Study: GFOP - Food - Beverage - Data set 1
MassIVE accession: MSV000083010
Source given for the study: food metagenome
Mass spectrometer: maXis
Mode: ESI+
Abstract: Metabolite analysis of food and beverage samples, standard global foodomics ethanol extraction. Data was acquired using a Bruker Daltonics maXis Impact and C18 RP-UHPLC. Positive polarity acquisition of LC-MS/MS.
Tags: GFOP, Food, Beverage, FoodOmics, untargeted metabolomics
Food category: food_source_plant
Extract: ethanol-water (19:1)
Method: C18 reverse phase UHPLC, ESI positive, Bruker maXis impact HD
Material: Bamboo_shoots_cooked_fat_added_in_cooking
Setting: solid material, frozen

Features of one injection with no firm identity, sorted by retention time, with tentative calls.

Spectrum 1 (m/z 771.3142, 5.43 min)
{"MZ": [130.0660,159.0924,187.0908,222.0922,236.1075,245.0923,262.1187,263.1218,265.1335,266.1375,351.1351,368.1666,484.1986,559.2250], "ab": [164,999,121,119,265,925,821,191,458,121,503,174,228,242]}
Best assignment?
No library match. No formula scored well. Low-mass fragments fit 159.0924 C10H11N2+, 130.0660 C9H8N+. Often a marker: 159.0924 (tryptophan immonium), 130.0660 (indole methylene); isomers are possible.

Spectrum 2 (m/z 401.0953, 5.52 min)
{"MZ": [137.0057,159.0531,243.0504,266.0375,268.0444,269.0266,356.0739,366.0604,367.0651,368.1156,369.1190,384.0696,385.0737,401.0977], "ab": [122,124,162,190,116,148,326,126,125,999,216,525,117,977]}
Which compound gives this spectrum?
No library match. Candidate ion formulas, none certain: C15H21N4O5S2+ (score 0.36, explains 69%). Precursor loses NH3 to 384.0696, CH3NO to 356.0739.

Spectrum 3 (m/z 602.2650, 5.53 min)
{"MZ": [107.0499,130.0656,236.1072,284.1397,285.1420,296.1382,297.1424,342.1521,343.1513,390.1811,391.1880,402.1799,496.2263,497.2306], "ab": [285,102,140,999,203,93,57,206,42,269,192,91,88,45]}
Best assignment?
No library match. No formula scored well. Low-mass fragments fit 130.0656 C9H8N+, 107.0499 C7H7O+.

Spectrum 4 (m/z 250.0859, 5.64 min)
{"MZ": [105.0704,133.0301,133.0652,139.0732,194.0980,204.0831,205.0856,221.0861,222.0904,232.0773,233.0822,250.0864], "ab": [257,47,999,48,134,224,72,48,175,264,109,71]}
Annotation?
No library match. Candidate ion formulas, none certain: C16H12NO2+ (score 0.72, explains 45%). Top candidate: [M+H]+ of C16H11NO2. Precursor loses CO to 222.0904. Low-mass fragments fit 105.0704 C8H9+.

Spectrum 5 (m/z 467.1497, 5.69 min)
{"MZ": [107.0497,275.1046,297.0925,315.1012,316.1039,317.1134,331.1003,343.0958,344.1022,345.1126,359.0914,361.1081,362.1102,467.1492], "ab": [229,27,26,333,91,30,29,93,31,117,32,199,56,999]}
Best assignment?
Best ion formula, uncertain: C29H23O6+.

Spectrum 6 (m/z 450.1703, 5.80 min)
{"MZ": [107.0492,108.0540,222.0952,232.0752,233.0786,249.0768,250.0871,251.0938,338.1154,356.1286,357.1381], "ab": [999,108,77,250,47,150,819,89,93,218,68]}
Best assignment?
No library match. Candidate ion formulas, none certain: C21H28N3O6S+ (score 0.56, explains 89%). Top candidate: [M+H]+ of C21H27N3O6S. Low-mass fragments fit 107.0492 C7H7O+.

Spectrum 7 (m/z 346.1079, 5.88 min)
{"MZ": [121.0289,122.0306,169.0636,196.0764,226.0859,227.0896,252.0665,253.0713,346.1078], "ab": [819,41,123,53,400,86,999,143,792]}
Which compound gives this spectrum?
C21H16NO4+; most likely C21H15NO4 as [M+H]+. No structure assigned.
Ranked candidates for C21H15NO4 [M+H]+: Cc1cc2oc(=O)c3cc(C(=O)c4ccccc4O)cnc3c2cc1C: 10% | not listed: 90%

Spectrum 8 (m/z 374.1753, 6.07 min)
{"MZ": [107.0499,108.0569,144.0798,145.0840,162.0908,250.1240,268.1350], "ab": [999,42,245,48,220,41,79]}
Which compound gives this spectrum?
Best ion formula, uncertain: C24H24NO3+.

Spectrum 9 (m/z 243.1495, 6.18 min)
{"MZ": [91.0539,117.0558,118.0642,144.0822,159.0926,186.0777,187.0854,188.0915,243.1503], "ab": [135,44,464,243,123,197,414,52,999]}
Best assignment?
Composition C15H19N2O+; not identified further. A better scan would help confirm this.

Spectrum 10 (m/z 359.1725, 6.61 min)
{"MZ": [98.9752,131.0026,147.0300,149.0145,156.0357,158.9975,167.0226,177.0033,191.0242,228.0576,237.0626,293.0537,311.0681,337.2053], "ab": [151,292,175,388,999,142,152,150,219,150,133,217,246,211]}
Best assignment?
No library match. No formula scored well.

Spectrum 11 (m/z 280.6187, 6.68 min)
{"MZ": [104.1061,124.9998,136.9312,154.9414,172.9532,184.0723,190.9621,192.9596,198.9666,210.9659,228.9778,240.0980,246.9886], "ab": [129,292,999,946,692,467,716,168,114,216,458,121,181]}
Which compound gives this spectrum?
Likely inorganic or metal-containing ion.

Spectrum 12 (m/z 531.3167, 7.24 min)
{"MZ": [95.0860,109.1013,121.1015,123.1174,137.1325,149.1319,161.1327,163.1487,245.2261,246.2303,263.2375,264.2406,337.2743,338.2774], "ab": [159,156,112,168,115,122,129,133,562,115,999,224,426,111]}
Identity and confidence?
C27H47O10+; most likely C27H46O10 as [M+H]+. No structure assigned. Likely class: Fatty Acyls.
Ranked candidates for C27H46O10 [M+H]+: CCCCCC=CCC=CCCCCCCCC(=O)OCC(O)COC1OC(C(=O)O)C(O)C(O)C1O: 26% | not listed: 74%

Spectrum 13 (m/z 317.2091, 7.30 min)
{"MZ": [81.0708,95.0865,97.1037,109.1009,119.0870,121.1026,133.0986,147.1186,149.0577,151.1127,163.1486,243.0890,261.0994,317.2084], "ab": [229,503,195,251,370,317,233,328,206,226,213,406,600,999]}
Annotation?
Composition C18H30NaO3+; not identified further. This ion alone may not settle the call.

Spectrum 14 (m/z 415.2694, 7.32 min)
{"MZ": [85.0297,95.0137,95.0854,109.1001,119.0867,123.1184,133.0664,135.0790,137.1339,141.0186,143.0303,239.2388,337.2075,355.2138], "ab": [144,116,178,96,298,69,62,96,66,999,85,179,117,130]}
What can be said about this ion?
C22H39O7+; most likely C22H38O7 as [M+H]+. No structure assigned.
Ranked candidates for C22H38O7 [M+H]+: Ascorbyl palmitate, CCCCCCCCCCCCCCCC(=O)OCC(O)C1OC(=O)C(O)=C1O: 12% | CCCCCCCCCCCCCCCC(=O)OC(CO)C1OC(=O)C(O)=C1O: 4% | not listed: 84%

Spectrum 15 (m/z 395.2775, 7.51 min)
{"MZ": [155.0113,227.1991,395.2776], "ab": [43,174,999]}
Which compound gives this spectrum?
Composition C21H40NaO5+; not identified further. This ion alone may not settle the call.

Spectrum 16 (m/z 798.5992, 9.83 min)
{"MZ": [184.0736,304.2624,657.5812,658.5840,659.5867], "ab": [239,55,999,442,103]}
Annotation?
Composition C45H85NO8P+; not identified further.
